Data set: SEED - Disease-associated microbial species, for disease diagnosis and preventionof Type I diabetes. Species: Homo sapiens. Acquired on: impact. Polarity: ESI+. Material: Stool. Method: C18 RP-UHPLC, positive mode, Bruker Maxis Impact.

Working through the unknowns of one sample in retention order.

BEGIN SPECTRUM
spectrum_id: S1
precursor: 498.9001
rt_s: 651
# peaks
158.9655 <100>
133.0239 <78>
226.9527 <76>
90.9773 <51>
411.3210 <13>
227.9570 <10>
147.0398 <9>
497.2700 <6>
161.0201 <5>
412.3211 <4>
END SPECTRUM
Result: Likely inorganic or metal-containing ion.

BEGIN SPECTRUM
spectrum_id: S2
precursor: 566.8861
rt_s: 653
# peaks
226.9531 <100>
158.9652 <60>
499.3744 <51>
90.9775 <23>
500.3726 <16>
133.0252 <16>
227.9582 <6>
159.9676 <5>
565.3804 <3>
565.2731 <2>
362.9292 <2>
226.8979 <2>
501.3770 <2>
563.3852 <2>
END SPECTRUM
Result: Likely inorganic or metal-containing ion.

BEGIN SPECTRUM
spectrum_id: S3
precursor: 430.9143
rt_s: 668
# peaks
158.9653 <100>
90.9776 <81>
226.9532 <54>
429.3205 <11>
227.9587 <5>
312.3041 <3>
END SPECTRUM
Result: Likely inorganic or metal-containing ion.

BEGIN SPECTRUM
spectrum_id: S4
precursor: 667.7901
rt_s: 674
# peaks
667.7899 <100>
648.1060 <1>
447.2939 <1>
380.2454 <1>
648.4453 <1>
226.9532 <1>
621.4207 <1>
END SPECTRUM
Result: Likely inorganic or metal-containing ion. This scan alone may not settle the call.

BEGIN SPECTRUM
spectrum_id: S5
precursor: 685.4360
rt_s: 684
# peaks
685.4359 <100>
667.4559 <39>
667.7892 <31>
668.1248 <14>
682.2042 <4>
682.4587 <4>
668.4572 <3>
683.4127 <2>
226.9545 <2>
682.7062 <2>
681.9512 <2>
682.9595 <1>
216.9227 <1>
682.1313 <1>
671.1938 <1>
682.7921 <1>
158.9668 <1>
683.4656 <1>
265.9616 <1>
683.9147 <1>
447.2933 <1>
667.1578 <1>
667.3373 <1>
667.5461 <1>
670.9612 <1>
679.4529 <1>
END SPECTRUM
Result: Ion formula probably C42H63NaO4P+. This ion alone may not settle the call.

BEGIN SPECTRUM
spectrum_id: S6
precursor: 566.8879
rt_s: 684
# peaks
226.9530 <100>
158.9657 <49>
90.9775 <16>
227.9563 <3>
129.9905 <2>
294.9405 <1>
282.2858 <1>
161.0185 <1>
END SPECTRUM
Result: Likely inorganic or metal-containing ion.

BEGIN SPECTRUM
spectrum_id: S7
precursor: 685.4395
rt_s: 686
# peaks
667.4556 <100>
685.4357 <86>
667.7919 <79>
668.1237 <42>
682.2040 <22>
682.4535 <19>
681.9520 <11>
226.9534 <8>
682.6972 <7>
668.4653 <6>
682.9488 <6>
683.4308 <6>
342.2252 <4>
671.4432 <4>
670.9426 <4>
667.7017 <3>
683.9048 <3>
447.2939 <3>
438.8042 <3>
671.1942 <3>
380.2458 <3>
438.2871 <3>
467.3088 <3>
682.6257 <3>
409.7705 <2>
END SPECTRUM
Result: Ion formula probably C42H63NaO4P+. This ion alone may not settle the call. Some main peaks are unassigned, so the spectrum may be mixed.

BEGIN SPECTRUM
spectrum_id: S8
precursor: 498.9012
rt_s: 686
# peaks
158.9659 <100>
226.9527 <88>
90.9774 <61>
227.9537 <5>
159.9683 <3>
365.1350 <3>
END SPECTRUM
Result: Probably not a sample metabolite as such: salt cluster ion, C7H3O10F6Na6+.

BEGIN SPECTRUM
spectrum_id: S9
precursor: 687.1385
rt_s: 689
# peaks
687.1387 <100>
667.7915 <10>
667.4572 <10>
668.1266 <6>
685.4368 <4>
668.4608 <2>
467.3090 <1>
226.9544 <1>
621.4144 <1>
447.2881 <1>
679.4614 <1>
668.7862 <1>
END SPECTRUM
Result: Likely inorganic or metal-containing ion. This scan alone may not settle the call.

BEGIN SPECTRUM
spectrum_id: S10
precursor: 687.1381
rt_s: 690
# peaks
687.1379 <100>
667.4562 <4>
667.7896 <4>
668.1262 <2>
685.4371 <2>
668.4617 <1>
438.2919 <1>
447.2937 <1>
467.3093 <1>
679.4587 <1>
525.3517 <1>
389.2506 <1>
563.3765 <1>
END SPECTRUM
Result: Likely inorganic or metal-containing ion. This scan alone may not settle the call.

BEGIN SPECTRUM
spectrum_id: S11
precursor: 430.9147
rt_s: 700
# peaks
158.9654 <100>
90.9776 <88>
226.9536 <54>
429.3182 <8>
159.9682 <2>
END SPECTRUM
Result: Likely inorganic or metal-containing ion.

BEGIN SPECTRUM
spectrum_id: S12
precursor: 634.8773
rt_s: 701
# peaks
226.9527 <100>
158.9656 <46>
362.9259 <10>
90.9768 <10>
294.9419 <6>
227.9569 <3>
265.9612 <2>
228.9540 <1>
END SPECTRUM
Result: Likely inorganic or metal-containing ion.

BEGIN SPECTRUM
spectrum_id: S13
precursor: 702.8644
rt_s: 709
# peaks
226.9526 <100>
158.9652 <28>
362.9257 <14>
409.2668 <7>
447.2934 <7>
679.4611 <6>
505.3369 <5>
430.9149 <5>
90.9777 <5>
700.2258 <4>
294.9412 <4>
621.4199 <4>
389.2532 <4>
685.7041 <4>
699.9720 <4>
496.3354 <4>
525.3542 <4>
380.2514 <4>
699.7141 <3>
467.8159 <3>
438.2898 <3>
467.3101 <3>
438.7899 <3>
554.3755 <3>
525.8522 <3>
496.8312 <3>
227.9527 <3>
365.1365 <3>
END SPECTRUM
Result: Probably not a sample metabolite as such: salt cluster ion, C7H14O21P2Na9+.

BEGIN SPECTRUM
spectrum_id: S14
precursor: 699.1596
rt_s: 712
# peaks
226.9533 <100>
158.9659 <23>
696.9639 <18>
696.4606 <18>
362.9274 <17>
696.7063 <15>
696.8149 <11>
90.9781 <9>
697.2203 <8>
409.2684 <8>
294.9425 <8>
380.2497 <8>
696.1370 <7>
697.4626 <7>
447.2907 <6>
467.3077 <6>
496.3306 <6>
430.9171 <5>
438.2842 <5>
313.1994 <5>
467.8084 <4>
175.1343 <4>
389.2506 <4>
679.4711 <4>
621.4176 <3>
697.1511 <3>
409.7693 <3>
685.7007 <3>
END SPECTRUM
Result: Unassigned.

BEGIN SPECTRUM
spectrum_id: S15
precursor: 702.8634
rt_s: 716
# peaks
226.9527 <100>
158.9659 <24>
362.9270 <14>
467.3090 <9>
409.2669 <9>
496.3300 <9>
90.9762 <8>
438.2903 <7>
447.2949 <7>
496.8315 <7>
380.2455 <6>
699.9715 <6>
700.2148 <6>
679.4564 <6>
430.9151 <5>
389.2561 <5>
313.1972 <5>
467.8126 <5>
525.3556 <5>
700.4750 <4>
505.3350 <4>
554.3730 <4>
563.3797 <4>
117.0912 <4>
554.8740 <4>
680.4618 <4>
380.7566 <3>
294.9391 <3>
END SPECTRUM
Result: Probably not a sample metabolite as such: salt cluster ion, C7H14O21P2Na9+. This scan alone may not settle the call.

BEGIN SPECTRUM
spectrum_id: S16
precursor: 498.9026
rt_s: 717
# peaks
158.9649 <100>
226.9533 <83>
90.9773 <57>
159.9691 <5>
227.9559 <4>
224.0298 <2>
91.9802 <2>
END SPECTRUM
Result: Probably not a sample metabolite as such: salt cluster ion, C7H3O10F6Na6+.

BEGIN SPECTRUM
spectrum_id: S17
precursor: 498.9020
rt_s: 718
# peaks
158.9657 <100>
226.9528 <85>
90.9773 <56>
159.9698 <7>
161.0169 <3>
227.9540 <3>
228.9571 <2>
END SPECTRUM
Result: Probably not a sample metabolite as such: salt cluster ion, C7H3O10F6Na6+.

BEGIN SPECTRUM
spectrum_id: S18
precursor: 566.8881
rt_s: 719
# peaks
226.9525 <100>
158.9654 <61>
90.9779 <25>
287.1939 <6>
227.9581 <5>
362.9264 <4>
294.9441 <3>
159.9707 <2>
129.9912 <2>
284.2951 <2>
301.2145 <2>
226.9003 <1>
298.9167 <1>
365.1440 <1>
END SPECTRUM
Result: Likely inorganic or metal-containing ion.

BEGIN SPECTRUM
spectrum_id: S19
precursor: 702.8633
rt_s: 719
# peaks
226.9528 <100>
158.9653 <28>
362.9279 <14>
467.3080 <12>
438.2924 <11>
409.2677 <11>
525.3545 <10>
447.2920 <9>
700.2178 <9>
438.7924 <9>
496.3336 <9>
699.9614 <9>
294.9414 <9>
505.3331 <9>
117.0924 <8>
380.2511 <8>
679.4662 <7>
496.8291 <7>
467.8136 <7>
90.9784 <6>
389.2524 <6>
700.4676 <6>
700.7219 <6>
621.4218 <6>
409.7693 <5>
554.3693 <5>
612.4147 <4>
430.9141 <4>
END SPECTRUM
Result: Probably not a sample metabolite as such: salt cluster ion, C7H14O21P2Na9+. This scan alone may not settle the call.
